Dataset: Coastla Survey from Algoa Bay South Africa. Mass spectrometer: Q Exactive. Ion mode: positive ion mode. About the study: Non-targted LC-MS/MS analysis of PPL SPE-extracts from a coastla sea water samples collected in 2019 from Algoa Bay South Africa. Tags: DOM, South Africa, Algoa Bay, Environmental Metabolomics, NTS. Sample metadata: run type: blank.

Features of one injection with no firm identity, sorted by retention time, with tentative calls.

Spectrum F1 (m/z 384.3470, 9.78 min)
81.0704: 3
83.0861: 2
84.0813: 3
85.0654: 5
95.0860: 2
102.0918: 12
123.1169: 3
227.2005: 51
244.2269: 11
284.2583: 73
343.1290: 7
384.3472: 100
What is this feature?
Likely formula C23H45NO3 ([M+H]+, ion C23H46NO3+). Class: Fatty Acyls. Confidence 0.97.
Structure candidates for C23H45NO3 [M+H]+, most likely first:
CCCCCCCCCCCC(=O)OCCN1C(C)(C)CC(O)CC1(C)C (in silico): 0.20
not listed: 0.80
Peak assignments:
85.0654 C5H9O+
102.0918 C5H12NO+
123.1169 C9H15+
227.2005 C14H27O2+
244.2269 C14H30NO2+
384.3472 C23H46NO3+ (precursor)

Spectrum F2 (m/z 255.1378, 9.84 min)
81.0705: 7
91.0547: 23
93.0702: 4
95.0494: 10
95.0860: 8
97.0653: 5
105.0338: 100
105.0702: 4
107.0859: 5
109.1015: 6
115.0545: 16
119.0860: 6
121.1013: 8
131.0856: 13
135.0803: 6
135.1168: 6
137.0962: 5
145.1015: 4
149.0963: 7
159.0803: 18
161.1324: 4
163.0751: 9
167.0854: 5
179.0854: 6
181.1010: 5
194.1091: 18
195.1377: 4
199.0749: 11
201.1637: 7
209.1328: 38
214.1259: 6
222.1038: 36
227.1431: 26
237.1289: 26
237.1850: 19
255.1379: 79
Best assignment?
Likely formula C17H18O2 ([M+H]+, ion C17H19O2+). Confidence 0.84.
Peak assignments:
81.0705 C6H9+
91.0547 C7H7+
93.0702 C7H9+
95.0494 C6H7O+
95.0860 C7H11+
97.0653 C6H9O+
105.0338 C7H5O+
107.0859 C8H11+
109.1015 C8H13+
115.0545 C9H7+
119.0860 C9H11+
121.1013 C9H13+
131.0856 C10H11+
135.0803 C9H11O+
135.1168 C10H15+
137.0962 C9H13O+
145.1015 C11H13+
149.0963 C10H13O+
159.0803 C11H11O+
163.0751 C10H11O2+
167.0854 C13H11+
179.0854 C14H11+
181.1010 C14H13+
194.1091 C15H14+•
209.1328 C16H17+
222.1038 C16H14O+•
227.1431 C16H19O+
237.1289 C17H17O+
255.1379 C17H19O2+ (precursor)

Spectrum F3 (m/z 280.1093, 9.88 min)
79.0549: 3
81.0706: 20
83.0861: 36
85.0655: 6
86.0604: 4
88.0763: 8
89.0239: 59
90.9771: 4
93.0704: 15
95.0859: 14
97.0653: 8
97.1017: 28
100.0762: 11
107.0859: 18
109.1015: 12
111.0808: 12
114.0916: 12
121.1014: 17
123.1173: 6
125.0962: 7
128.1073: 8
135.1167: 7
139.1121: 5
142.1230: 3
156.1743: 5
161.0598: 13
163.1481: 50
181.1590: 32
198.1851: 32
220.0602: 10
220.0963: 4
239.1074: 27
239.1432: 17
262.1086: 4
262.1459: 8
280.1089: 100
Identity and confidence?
By mass alone: 142.1230 C8H16NO+, 139.1121 C9H15O+, 128.1073 C7H14NO+, 125.0962 C8H13O+, 123.1173 C9H15+, 121.1014 C9H13+, 114.0916 C6H12NO+, 111.0808 C7H11O+, 109.1015 C8H13+, 107.0859 C8H11+, 100.0762 C5H10NO+, 97.1017 C7H13+, 97.0653 C6H9O+, 95.0859 C7H11+, 93.0704 C7H9+, 88.0763 C4H10NO+, 86.0604 C4H8NO+, 85.0655 C5H9O+, 83.0861 C6H11+, 81.0706 C6H9+, 79.0549 C6H7+.

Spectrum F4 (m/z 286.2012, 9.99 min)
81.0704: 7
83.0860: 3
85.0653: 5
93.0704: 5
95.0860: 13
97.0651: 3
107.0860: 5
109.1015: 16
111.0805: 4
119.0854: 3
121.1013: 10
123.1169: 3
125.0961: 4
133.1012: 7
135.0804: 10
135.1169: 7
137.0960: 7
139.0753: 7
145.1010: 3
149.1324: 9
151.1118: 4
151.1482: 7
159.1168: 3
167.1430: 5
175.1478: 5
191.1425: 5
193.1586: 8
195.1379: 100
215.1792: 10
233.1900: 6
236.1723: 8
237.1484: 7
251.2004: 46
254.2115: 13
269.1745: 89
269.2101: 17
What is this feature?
Likely formula C15H24O4 ([M+NH4]+, ion C15H28NO4+).

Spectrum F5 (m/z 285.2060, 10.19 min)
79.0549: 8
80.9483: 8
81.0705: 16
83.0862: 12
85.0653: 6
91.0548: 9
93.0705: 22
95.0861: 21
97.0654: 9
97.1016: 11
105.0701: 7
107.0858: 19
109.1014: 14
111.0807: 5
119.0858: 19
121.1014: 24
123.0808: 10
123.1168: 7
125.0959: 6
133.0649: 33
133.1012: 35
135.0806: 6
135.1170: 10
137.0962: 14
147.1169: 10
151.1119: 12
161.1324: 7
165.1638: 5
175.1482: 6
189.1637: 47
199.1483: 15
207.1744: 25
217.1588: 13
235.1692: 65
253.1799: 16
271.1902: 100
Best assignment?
Likely formula C16H28O4 ([M+H]+, ion C16H29O4+). Confidence 0.90.
Peak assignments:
79.0549 C6H7+
81.0705 C6H9+
83.0862 C6H11+
85.0653 C5H9O+
91.0548 C7H7+
93.0705 C7H9+
95.0861 C7H11+
97.0654 C6H9O+
97.1016 C7H13+
105.0701 C8H9+
107.0858 C8H11+
109.1014 C8H13+
111.0807 C7H11O+
119.0858 C9H11+
121.1014 C9H13+
123.0808 C8H11O+
123.1168 C9H15+
125.0959 C8H13O+
133.0649 C9H9O+
133.1012 C10H13+
135.0806 C9H11O+
135.1170 C10H15+
137.0962 C9H13O+
147.1169 C11H15+
151.1119 C10H15O+
165.1638 C12H21+
175.1482 C13H19+
189.1637 C14H21+
199.1483 C15H19+
207.1744 C14H23O+
217.1588 C15H21O+
235.1692 C15H23O2+
253.1799 C15H25O3+

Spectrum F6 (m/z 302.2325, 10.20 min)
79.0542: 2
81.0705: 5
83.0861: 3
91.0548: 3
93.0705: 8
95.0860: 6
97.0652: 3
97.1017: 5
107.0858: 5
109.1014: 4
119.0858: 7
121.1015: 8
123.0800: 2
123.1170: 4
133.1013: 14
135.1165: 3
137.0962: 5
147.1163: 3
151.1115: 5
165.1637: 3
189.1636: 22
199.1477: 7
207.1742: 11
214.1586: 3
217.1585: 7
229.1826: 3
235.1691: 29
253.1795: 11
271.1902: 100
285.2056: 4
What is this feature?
Likely formula C16H28O4 ([M+NH4]+, ion C16H32NO4+).

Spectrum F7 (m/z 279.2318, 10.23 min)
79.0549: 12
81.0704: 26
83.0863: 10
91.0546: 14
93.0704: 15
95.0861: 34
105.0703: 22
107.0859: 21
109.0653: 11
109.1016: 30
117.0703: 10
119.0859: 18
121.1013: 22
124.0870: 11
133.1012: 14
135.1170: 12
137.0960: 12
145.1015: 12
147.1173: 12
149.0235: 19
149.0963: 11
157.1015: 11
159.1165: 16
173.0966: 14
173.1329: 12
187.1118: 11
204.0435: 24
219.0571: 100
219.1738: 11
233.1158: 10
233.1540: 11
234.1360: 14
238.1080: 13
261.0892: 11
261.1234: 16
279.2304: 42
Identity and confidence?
Composition C18H31O2+; not identified further.

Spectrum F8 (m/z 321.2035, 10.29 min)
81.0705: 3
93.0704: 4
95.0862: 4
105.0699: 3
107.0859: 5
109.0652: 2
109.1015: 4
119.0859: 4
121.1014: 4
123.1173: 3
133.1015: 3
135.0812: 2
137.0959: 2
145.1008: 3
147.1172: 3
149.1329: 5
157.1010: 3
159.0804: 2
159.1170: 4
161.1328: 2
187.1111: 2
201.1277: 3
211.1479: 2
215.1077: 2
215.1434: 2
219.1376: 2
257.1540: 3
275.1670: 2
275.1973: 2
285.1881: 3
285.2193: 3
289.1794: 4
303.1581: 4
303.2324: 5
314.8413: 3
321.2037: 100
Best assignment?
Best ion formula, uncertain: C17H30NaO4+. This ion alone may not settle the call. Confidence 0.78.
Peak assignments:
81.0705 C6H9+
93.0704 C7H9+
95.0862 C7H11+
105.0699 C8H9+
107.0859 C8H11+
109.0652 C7H9O+
109.1015 C8H13+
119.0859 C9H11+
121.1014 C9H13+
123.1173 C9H15+
133.1015 C10H13+
135.0812 C9H11O+
137.0959 C9H13O+
145.1008 C11H13+
147.1172 C11H15+
149.1329 C11H17+
157.1010 C12H13+
159.0804 C11H11O+
159.1170 C12H15+
161.1328 C12H17+
201.1277 C14H17O+
211.1479 C16H19+
215.1434 C15H19O+
321.2037 C17H30NaO4+ (precursor)

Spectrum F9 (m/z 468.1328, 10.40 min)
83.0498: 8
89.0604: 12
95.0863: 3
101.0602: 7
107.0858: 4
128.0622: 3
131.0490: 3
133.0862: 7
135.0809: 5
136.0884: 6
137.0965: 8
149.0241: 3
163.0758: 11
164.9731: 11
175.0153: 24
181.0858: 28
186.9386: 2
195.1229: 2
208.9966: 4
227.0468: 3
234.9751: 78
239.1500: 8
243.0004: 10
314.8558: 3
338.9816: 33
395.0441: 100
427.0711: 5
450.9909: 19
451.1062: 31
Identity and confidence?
By mass alone: 137.0965 C9H13O+, 135.0809 C9H11O+, 133.0862 C6H13O3+, 101.0602 C5H9O2+, 89.0604 C4H9O2+, 83.0498 C5H7O+.

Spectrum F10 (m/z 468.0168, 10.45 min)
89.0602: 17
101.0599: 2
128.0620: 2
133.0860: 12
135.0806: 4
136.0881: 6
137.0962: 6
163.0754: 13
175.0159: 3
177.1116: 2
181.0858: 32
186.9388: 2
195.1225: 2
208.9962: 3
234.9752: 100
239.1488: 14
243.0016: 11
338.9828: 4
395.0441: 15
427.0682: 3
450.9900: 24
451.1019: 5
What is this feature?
By mass alone: 137.0962 C9H13O+, 133.0860 C6H13O3+, 89.0602 C4H9O2+.

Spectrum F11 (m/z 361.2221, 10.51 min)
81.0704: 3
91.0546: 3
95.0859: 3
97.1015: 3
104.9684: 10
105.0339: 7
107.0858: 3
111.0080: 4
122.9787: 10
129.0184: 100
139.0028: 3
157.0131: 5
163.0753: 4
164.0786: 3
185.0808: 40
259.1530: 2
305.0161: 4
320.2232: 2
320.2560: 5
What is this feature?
[M+H]+ of C18H32O7, probably Tributyl citrate, CCCCOC(=O)CC(O)(CC(=O)OCCCC)C(=O)OCCCC. Class: Carboxylic acids and derivatives. Confidence 0.73.
Structure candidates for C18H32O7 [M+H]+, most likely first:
Tributyl citrate, CCCCOC(=O)CC(O)(CC(=O)OCCCC)C(=O)OCCCC: 0.73
tris(2-methylpropyl) 2-hydroxypropane-1,2,3-tricarboxylate, CC(C)COC(=O)CC(O)(CC(=O)OCC(C)C)C(=O)OCC(C)C: 0.06
dibutyl 2-(1-butylperoxyethenyl)-2-hydroxybutanedioate, C=C(OOCCCC)C(O)(CC(=O)OCCCC)C(=O)OCCCC: 0.05
not listed: 0.16
Peak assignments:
105.0339 C7H5O+
111.0080 C5H3O3+
129.0184 C5H5O4+
157.0131 C6H5O5+
163.0753 C10H11O2+
185.0808 C9H13O4+

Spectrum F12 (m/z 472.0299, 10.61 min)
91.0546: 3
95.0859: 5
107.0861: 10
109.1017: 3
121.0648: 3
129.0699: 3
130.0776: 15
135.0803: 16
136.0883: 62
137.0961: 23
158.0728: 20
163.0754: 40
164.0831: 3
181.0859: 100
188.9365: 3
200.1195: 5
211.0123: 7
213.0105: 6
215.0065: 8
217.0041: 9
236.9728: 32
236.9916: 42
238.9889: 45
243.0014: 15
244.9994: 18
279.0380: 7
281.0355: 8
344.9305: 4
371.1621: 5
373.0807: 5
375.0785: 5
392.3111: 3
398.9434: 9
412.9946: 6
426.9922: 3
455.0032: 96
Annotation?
By mass alone: 137.0961 C9H13O+, 107.0861 C8H11+.

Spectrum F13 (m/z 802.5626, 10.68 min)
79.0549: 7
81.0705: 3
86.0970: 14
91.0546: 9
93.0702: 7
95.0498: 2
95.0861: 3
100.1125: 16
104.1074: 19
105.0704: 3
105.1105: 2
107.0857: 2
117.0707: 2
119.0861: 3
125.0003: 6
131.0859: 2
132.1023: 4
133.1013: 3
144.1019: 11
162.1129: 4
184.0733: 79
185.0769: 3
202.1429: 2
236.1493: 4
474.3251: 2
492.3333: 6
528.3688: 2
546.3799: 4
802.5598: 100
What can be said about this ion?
By mass alone: 144.1019 C7H14NO2+, 104.1074 C5H14NO+, 100.1125 C6H14N+, 93.0702 C7H9+, 91.0546 C7H7+, 86.0970 C5H12N+, 79.0549 C6H7+.

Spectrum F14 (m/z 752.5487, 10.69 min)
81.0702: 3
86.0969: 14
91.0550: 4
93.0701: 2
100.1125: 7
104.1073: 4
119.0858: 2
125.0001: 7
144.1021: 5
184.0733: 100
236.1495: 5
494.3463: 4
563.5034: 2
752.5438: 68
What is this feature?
By mass alone: 100.1125 C6H14N+, 86.0969 C5H12N+.

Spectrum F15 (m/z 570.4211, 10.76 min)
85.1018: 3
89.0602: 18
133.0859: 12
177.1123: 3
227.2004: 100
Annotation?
[M+NH4]+ of C28H56O10; probably CCCCCCCCCCCC(=O)OCCOCCOCCOCCOCCOCCOCCOCCO or a near isomer. Class: Fatty Acyls. Confidence 0.75.
Structure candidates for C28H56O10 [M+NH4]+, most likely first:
CCCCCCCCCCCC(=O)OCCOCCOCCOCCOCCOCCOCCOCCO: 0.75
not listed: 0.25
Peak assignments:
89.0602 C4H9O2+
133.0859 C6H13O3+
227.2004 C14H27O2+

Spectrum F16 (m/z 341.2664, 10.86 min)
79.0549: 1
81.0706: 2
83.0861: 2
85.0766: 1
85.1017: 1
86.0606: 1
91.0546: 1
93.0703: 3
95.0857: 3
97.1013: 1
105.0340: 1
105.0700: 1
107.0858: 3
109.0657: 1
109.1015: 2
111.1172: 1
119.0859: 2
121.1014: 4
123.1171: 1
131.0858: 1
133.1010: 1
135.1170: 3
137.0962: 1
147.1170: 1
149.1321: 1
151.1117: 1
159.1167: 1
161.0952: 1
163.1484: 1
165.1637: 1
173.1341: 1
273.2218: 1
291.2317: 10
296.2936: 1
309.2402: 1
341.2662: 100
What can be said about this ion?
Likely formula C18H38O4 ([M+Na]+, ion C18H38NaO4+). This ion alone may not settle the call. Confidence 0.82.
Peak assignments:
79.0549 C6H7+
81.0706 C6H9+
83.0861 C6H11+
85.1017 C6H13+
91.0546 C7H7+
93.0703 C7H9+
95.0857 C7H11+
97.1013 C7H13+
105.0700 C8H9+
107.0858 C8H11+
109.0657 C7H9O+
109.1015 C8H13+
111.1172 C8H15+
119.0859 C9H11+
121.1014 C9H13+
123.1171 C9H15+
133.1010 C10H13+
135.1170 C10H15+
137.0962 C9H13O+
147.1170 C11H15+
149.1321 C11H17+
151.1117 C10H15O+
163.1484 C12H19+
165.1637 C12H21+
309.2402 C17H34NaO3+
341.2662 C18H38NaO4+ (precursor)
